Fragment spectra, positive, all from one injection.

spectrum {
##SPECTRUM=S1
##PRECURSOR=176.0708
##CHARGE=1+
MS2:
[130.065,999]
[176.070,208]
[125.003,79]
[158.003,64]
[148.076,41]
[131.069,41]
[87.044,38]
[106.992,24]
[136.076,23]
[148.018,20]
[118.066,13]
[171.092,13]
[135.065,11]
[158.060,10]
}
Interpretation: [M+H]+ of C10H9NO2; best candidate, uncertain: Indole-3-acetic acid, O=C(O)Cc1c[nH]c2ccccc12. RT 9.7 min.
Annotated peaks: m/z 130.065 C9H8N+; m/z 148.076 C9H10NO+; m/z 176.070 precursor
Ranked candidates for C10H9NO2 [M+H]+: Indole-3-acetic acid, O=C(O)Cc1c[nH]c2ccccc12, p=0.59; 1H-indol-3-ylmethyl formate, O=COCc1c[nH]c2ccccc12, p=0.04; other, p=0.37

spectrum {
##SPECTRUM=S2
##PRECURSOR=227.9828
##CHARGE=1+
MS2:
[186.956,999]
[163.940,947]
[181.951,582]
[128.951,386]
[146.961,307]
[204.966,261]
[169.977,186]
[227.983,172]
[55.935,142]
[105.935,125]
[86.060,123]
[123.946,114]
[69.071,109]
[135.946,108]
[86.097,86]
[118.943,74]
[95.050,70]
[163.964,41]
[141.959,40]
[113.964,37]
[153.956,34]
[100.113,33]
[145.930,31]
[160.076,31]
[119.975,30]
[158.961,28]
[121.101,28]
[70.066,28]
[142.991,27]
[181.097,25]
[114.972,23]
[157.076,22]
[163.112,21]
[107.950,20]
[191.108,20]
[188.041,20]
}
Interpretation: Likely inorganic or metal-containing ion. RT 9.8 min.

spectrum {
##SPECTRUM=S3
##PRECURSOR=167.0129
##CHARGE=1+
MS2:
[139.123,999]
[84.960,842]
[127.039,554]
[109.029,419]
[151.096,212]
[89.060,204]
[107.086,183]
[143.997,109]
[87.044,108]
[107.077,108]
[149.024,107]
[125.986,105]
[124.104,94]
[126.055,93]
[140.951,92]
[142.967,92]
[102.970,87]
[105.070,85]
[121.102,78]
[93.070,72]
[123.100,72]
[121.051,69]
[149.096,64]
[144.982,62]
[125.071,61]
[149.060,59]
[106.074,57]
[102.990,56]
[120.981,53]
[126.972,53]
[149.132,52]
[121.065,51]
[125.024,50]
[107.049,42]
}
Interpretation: By mass alone: 87.044 C4H7O2+. No formula scored well. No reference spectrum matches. RT 9.8 min.

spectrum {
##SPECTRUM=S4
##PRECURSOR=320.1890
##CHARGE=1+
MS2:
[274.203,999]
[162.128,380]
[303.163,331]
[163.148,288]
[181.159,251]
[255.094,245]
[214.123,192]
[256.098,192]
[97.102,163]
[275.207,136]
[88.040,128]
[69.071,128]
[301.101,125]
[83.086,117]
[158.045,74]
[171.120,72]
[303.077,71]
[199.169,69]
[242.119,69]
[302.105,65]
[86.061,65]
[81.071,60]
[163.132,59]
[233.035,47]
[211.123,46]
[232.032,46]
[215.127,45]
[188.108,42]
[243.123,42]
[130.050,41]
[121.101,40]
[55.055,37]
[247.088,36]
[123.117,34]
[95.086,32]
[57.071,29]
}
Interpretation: Best ion formula, uncertain: C15H30NO4S+. RT 9.8 min.
Annotated peaks: m/z 69.071 C5H9+; m/z 81.071 C6H9+; m/z 83.086 C6H11+; m/z 86.061 C4H8NO+; m/z 88.040 C3H6NO2+; m/z 97.102 C7H13+; m/z 130.050 C5H8NO3+; m/z 158.045 C6H8NO4+; m/z 162.128 C11H16N+; m/z 163.148 C12H19+; m/z 171.120 C10H19S+; m/z 181.159 C12H21O+; m/z 188.108 C12H14NO+; m/z 199.169 C12H23O2+; m/z 274.203 C14H28NO4+; m/z 303.163 C15H27O4S+

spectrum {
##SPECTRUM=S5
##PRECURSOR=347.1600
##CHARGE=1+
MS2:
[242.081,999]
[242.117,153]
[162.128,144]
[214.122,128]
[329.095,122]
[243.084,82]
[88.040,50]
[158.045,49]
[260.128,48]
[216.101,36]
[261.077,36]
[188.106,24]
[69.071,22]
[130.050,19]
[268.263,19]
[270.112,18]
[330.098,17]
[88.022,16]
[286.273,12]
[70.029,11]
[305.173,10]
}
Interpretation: Best ion formula, uncertain: C18H23N2O5+. RT 9.8 min.
Annotated peaks: m/z 88.040 C3H6NO2+; m/z 158.045 C6H8NO4+; m/z 162.128 C11H16N+; m/z 214.122 C14H16NO+; m/z 242.081 C14H12NO3+; m/z 242.117 C15H16NO2+; m/z 260.128 C15H18NO3+

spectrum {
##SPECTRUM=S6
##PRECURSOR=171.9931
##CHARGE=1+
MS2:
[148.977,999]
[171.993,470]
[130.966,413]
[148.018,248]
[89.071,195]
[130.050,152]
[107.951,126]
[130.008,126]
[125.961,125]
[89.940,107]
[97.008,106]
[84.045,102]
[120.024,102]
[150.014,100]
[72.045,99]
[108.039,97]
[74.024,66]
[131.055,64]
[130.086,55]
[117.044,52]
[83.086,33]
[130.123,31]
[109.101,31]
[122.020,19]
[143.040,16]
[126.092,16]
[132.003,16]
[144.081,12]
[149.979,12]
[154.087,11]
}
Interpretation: Probably not a sample metabolite as such: iron adduct ion, FeC4H8N2O2+. RT 9.8 min.

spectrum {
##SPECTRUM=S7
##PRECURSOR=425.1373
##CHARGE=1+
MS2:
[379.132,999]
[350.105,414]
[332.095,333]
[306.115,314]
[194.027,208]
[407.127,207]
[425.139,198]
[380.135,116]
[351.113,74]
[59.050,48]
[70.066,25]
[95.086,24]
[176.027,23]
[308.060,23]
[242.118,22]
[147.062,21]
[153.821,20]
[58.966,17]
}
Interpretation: Losses from the precursor: H2O to 407.127, CH2O2 to 379.132, C2H5NO2 to 350.105. No formula scored well. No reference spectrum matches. RT 9.9 min.

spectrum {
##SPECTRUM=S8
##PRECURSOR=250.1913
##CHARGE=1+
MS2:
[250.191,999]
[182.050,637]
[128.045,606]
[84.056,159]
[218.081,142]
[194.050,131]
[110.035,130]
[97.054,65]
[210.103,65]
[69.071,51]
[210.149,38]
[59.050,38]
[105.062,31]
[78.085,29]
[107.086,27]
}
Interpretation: By mass alone: 69.071 C5H9+, 59.050 C3H7O+. No formula scored well. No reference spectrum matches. RT 9.9 min.

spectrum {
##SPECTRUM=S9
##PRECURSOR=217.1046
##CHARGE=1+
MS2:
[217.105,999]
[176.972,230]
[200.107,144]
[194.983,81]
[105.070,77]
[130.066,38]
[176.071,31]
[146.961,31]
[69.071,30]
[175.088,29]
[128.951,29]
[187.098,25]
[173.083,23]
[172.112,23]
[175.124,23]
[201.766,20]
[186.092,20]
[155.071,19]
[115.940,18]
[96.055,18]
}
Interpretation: By mass alone: 105.070 C8H9+, 96.055 C4H6N3+. No formula scored well. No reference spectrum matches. RT 9.9 min.

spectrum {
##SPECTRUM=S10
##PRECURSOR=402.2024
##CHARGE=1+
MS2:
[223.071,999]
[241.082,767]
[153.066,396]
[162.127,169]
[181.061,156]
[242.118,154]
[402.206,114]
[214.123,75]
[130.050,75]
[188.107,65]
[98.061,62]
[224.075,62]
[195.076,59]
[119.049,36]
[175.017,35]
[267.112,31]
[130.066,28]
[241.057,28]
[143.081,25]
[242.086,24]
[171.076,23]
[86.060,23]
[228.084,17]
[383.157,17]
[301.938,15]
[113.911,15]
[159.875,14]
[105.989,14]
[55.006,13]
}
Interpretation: Ion C21H28N3O5+, likely [M+H]+ of C21H27N3O5; structure open. RT 9.9 min.
Annotated peaks: m/z 98.061 C5H8NO+; m/z 130.050 C5H8NO3+; m/z 153.066 C7H9N2O2+; m/z 162.127 C11H16N+; m/z 181.061 C8H9N2O3+; m/z 188.107 C12H14NO+; m/z 195.076 C9H11N2O3+; m/z 214.123 C14H16NO+; m/z 223.071 C10H11N2O4+; m/z 241.082 C10H13N2O5+; m/z 242.118 C15H16NO2+; m/z 402.206 precursor

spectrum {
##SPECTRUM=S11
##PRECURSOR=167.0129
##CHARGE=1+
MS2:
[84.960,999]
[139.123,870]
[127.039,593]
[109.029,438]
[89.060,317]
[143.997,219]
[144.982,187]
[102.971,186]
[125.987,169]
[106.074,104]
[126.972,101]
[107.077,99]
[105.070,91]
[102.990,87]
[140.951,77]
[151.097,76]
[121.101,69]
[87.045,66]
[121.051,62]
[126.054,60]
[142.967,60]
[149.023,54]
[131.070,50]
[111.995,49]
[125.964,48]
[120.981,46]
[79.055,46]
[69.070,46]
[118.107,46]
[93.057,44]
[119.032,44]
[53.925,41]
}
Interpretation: By mass alone: 87.045 C4H7O2+. No formula scored well. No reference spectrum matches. RT 10.0 min.

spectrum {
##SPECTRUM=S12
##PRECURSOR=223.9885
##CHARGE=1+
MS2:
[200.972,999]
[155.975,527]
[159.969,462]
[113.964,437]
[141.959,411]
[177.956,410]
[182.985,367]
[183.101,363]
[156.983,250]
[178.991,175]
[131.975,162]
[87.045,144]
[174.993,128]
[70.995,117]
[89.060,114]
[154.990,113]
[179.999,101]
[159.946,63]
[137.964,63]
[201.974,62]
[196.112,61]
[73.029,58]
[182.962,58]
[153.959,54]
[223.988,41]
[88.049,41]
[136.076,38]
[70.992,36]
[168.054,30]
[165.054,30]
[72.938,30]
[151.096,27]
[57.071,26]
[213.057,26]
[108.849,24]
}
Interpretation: Likely inorganic or metal-containing ion. RT 10.0 min.

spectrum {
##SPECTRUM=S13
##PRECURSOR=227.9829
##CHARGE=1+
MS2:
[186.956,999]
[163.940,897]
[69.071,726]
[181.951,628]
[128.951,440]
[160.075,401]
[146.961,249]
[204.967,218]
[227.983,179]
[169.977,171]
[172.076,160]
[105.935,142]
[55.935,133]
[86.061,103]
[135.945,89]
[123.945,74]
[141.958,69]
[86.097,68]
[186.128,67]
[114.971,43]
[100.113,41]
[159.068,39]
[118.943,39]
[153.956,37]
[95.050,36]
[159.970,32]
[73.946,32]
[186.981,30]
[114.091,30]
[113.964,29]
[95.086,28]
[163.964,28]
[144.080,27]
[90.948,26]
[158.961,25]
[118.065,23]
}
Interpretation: Likely inorganic or metal-containing ion. RT 10.0 min.

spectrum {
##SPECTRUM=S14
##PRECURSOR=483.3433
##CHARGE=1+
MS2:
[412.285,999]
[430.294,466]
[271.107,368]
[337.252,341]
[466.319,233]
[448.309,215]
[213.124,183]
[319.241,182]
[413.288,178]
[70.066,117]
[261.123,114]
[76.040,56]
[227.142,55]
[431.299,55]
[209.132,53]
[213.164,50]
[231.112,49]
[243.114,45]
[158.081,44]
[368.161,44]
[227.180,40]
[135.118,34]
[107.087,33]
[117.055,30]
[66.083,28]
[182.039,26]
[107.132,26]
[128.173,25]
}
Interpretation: [M+NH4]+ of C26H43NO6; best candidate, uncertain: glycocholic acid, CC(CCC(=O)NCC(=O)O)C1CCC2C3C(O)CC4CC(O)CCC4(C)C3CC(O)C12C. RT 10.0 min.
Annotated peaks: m/z 70.066 C4H8N+; m/z 76.040 C2H6NO2+; m/z 158.081 C7H12NO3+; m/z 209.132 C16H17+; m/z 213.124 C10H17N2O3+; m/z 213.164 C16H21+; m/z 227.142 C16H19O+; m/z 231.112 C13H15N2O2+; m/z 243.114 C14H15N2O2+; m/z 261.123 C14H17N2O3+; m/z 319.241 C24H31+; m/z 337.252 C24H33O+; m/z 412.285 C26H38NO3+; m/z 430.294 C26H40NO4+; m/z 466.319 C26H44NO6+
Ranked candidates for C26H43NO6 [M+NH4]+: glycocholic acid, CC(CCC(=O)NCC(=O)O)C1CCC2C3C(O)CC4CC(O)CCC4(C)C3CC(O)C12C, p=0.67; glycohyocholic acid, CC(CCC(=O)NCC(=O)O)C1CCC2C3C(O)C(O)C4CC(O)CCC4(C)C3CCC12C, p=0.05; other, p=0.28

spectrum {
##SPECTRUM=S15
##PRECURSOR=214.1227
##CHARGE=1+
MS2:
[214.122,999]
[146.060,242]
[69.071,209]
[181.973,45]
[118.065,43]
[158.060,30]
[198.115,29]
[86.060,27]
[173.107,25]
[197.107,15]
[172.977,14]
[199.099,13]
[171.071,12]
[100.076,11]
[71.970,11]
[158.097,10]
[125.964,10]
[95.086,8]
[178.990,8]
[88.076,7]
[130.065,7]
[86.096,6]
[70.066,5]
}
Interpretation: Ion C14H16NO+, likely [M+H]+ of C14H15NO; structure open. RT 10.0 min.
Annotated peaks: m/z 69.071 C5H9+; m/z 86.060 C4H8NO+; m/z 100.076 C5H10NO+; m/z 118.065 C8H8N+; m/z 146.060 C9H8NO+; m/z 158.060 C10H8NO+; m/z 158.097 C11H12N+; m/z 214.122 precursor

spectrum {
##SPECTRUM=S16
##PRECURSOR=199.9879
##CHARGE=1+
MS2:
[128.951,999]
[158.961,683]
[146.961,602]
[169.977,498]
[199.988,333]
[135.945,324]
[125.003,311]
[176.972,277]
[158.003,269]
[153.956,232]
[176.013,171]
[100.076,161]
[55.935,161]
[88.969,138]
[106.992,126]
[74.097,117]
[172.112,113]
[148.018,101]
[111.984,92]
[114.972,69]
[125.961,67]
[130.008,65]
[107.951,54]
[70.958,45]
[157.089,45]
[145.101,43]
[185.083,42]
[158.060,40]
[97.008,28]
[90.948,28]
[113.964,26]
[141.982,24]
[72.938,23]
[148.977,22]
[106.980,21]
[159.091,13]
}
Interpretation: Probably not a sample metabolite as such: iron adduct ion, FeC5H8N2O3+. RT 10.1 min.

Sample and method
Organisms in the study include: Maribacter ulvicola strain DSM 15366, Algoriphagus sp. PR1, Zobellia uliginosa, Labrenzia sp. 011
Study design: Marine bacteria were cultured in marine broth and extracted by solid-phase extraction with stepwise methanol elution (20, 50, 100%). The data are for metabolite profiling of the extracts, with no defined comparison.
Extract: SPE with methanol steps (20, 50, 100%)
Medium: marine broth
Dataset: SPE extracts of four marine bacteria cultured in marine broth
